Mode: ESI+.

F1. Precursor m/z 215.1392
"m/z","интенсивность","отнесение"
"119.0837","4",""
"134.0995","7",""
"153.1084","5",""
"154.1011","5",""
"154.1256","6",""
"162.0703","4",""
"179.1202","28",""
"197.1285","100","C10H17N2O2+ (H2O lost)"
"198.1295","9",""
"215.1392","68","precursor"
ID: [M+H]+ of C10H18N2O3; best candidate, uncertain: Dethiobiotin, CC1NC(=O)NC1CCCCCC(=O)O. This spectrum alone may not be enough to confirm it. RT = 3.0 min.
Chance of each structure for C10H18N2O3 [M+H]+: Dethiobiotin, CC1NC(=O)NC1CCCCCC(=O)O: 64%; none of these: 36%

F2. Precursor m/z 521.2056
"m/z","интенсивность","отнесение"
"87.0436","9","C4H7O2+"
"89.0590","19",""
"124.0775","9",""
"126.0902","63","C7H12NO+"
"133.0866","20",""
"155.1021","9",""
"177.1121","14",""
"352.1324","100","C16H22N3O4S+"
"353.1325","11","C16H21N2O7+"
"354.1241","10","C16H22N2O5S+•"
ID: Tentative composition C24H33N4O7S+. RT = 4.4 min.
Chance of each structure for C24H32N4O7S [M+H]+: CCC1=C(C)CN(C(=O)NCCc2ccc(S(=O)(=O)NC(=O)NC3CCC(C(=O)O)CC3)cc2)C1=O: 35%; CCC1=C(C)CN(C(=O)NCCc2ccccc2S(=O)(=O)NC(=O)NC2CCC(C(=O)O)CC2)C1=O (in silico): 3%; none of these: 62%

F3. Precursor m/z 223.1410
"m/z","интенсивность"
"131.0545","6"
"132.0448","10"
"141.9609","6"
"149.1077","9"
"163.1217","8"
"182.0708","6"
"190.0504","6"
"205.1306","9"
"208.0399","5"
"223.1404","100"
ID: Tentative composition C10H20N2NaO2+. Another ion of the same compound would help confirm this. RT = 2.5 min

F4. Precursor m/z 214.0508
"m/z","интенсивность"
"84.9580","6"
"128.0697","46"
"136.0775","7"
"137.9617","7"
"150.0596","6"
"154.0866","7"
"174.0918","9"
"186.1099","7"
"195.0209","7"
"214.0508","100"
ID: Tentative composition C7H13NNaO3S+. Another ion of the same compound would help confirm this. RT = 2.3 min

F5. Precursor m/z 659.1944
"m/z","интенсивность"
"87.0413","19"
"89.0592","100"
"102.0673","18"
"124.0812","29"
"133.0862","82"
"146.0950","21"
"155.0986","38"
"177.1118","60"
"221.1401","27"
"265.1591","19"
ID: By mass alone: 89.0592 C4H9O2+. Often a marker: 89.0592 (polyethylene glycol unit); isomers are possible. RT = 4.5 min

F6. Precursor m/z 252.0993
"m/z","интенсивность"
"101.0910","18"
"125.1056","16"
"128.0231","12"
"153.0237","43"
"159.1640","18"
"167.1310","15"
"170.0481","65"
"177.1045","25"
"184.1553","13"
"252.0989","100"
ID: The ion is C14H15NNaO2+. Another ion of the same compound would help confirm this. Much of the strong signal is not assigned to this ion. RT = 4.5 min

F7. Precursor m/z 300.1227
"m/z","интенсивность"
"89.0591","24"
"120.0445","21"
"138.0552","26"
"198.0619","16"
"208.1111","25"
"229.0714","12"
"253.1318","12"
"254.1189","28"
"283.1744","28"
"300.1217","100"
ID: Tentative composition C17H18NO4+. RT = 2.7 min

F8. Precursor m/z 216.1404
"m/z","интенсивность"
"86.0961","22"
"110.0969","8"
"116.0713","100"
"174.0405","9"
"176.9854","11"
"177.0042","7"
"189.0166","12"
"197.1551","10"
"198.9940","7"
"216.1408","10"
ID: By mass alone: 86.0961 C5H12N+. Often a marker: 86.0961 (leucine or isoleucine immonium); isomers are possible. RT = 1.8 min

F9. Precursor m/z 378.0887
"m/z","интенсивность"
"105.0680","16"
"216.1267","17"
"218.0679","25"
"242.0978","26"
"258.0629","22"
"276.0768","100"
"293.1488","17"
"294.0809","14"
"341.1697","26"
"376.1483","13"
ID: Not annotated. RT = 2.1 min

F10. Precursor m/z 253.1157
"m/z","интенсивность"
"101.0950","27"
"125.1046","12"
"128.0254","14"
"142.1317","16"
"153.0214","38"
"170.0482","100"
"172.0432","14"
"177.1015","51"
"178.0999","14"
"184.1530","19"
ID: Unknown. RT = 4.5 min

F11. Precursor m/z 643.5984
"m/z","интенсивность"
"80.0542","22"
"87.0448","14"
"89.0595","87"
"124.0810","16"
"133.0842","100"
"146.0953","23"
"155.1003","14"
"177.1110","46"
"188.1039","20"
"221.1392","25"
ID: By mass alone: 89.0595 C4H9O2+. Often a marker: 89.0595 (polyethylene glycol unit); isomers are possible. RT = 4.5 min

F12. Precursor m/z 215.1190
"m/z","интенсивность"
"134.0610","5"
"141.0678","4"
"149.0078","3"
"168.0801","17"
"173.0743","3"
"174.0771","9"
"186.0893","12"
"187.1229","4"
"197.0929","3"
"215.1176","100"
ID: Neutral losses: CO to 187.1229. RT = 2.6 min

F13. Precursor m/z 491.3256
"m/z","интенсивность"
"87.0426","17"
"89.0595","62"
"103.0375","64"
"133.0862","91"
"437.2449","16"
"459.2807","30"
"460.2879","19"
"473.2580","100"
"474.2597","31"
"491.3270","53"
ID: By mass alone: 89.0595 C4H9O2+. Often a marker: 89.0595 (polyethylene glycol unit); isomers are possible. RT = 3.0 min

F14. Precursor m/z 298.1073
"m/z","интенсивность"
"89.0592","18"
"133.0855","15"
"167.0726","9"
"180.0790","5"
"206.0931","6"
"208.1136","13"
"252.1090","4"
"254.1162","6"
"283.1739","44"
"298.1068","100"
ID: Tentative composition C17H16NO4+. RT = 2.5 min

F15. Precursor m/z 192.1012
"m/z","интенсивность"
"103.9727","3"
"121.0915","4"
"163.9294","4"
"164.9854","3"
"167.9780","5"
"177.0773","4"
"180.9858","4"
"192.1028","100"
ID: The ion is C11H14NO2+. Possibly formed in the source. RT = 0.9 min

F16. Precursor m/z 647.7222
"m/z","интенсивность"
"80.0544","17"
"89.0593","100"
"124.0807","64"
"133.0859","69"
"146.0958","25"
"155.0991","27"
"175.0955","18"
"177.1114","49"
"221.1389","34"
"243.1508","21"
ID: By mass alone: 146.0958 C10H12N+, 133.0859 C6H13O3+, 89.0593 C4H9O2+. Often a marker: 133.0859 (polyethylene glycol unit), 89.0593 (polyethylene glycol unit); isomers are possible. RT = 4.6 min

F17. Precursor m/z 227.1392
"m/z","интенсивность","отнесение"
"86.0960","26","C5H12N+"
"116.0698","79","C5H10NO2+"
"121.0789","7",""
"128.1071","44","C7H14NO+ (C4H5NO2 lost)"
"129.1056","8",""
"185.1298","36",""
"186.9554","7",""
"210.1886","6",""
"211.0835","10",""
"227.1393","100","precursor"
ID: Tentative composition C11H19N2O3+. Likely class: Carboxylic acids and derivatives. RT = 2.4 min

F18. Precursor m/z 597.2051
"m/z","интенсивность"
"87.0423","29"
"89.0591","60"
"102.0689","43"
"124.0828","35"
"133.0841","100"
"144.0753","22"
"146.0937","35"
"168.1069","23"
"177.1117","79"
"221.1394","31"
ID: By mass alone: 89.0591 C4H9O2+. Often a marker: 89.0591 (polyethylene glycol unit); isomers are possible. RT = 4.6 min

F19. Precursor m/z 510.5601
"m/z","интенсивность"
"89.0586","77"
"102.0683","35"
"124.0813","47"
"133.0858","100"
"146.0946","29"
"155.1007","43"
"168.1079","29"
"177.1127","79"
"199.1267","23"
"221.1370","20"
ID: By mass alone: 133.0858 C6H13O3+. Often a marker: 133.0858 (polyethylene glycol unit); isomers are possible. RT = 4.2 min

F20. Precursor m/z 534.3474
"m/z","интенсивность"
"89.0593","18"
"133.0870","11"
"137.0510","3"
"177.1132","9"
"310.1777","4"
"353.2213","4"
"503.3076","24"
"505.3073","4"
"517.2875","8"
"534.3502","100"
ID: Tentative composition C23H52NO12+. This spectrum alone may not be enough to confirm it. RT = 3.0 min

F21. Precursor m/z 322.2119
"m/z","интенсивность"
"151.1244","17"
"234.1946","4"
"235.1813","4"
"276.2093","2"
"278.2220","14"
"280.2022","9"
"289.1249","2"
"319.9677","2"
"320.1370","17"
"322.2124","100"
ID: Neutral losses: CO2 to 278.2220. RT = 2.5 min

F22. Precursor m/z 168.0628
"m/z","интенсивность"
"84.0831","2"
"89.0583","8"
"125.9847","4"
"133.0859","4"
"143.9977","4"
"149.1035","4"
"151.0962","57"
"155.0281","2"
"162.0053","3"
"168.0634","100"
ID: The ion is C6H11NNaO3+. Another ion of the same compound would help confirm this. RT = 0.8 min

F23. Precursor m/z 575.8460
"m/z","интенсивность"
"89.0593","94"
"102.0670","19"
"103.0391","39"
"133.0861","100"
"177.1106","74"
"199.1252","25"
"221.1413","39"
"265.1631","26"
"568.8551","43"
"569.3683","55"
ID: By mass alone: 103.0391 C4H7O3+, 89.0593 C4H9O2+. Often a marker: 89.0593 (polyethylene glycol unit); isomers are possible. RT = 3.8 min

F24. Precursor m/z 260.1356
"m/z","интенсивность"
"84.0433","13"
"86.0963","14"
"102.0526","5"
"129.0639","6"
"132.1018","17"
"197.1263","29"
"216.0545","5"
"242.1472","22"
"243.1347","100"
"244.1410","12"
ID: By mass alone: 132.1018 C6H14NO2+, 86.0963 C5H12N+. RT = 1.8 min

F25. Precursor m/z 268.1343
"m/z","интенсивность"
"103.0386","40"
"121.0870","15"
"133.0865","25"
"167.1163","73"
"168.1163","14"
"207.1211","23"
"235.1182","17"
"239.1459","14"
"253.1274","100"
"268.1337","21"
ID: No confident match or formula. RT = 2.4 min

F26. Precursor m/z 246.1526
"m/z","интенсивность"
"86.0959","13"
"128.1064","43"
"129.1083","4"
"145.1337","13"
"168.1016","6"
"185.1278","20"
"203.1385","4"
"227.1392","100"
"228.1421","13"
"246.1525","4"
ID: By mass alone: 128.1064 C7H14NO+, 86.0959 C5H12N+. RT = 2.3 min

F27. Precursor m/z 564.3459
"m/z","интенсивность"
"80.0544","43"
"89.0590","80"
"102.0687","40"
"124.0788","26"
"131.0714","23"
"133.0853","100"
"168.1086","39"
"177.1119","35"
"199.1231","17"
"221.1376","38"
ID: By mass alone: 133.0853 C6H13O3+. Often a marker: 133.0853 (polyethylene glycol unit); isomers are possible. RT = 4.3 min

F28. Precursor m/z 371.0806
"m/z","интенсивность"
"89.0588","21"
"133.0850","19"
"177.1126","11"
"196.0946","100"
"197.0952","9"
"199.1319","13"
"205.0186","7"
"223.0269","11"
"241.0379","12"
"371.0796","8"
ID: Ranked ion formulas (unconfirmed): C17H15N4O4S+ (51% of fragment height). RT = 2.8 min

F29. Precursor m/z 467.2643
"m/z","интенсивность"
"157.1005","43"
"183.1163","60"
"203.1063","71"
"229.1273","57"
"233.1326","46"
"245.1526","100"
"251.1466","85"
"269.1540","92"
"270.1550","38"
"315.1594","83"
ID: By mass alone: 157.1005 C12H13+. RT = 4.5 min

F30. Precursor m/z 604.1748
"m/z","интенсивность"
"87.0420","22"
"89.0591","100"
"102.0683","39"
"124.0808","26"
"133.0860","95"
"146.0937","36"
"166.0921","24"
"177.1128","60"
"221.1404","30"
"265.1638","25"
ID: By mass alone: 133.0860 C6H13O3+, 89.0591 C4H9O2+. Often a marker: 133.0860 (polyethylene glycol unit), 89.0591 (polyethylene glycol unit); isomers are possible. RT = 4.4 min

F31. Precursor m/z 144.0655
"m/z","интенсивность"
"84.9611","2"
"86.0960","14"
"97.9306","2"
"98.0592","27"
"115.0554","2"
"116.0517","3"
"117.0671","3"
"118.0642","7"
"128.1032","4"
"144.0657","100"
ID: Likely formula C6H9NO3 ([M+H]+, ion C6H10NO3+). RT = 2.3 min

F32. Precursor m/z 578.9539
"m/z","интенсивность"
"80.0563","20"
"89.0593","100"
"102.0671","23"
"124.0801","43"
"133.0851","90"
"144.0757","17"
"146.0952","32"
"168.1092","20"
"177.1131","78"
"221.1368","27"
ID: By mass alone: 133.0851 C6H13O3+, 89.0593 C4H9O2+. Often a marker: 133.0851 (polyethylene glycol unit), 89.0593 (polyethylene glycol unit); isomers are possible. RT = 4.4 min

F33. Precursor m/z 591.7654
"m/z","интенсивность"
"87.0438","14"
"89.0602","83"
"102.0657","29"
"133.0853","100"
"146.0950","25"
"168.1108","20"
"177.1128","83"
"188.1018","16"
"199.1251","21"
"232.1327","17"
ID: By mass alone: 133.0853 C6H13O3+, 102.0657 C3H8N3O+, 87.0438 C4H7O2+. Often a marker: 133.0853 (polyethylene glycol unit); isomers are possible. RT = 4.4 min

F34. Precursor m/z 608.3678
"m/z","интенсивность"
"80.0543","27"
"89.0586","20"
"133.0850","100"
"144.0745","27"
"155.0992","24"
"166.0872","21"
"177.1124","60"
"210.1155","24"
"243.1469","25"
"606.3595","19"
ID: No annotation. RT = 4.3 min

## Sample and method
Organism or sample type: Homo sapiens
Instrument: maXis
Study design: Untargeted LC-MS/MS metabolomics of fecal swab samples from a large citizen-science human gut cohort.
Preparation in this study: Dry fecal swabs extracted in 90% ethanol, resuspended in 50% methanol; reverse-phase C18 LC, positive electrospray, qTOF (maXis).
Material: feces
Extract: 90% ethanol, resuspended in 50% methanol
Study: AmericanGut3K dataset
Keywords: Fecal
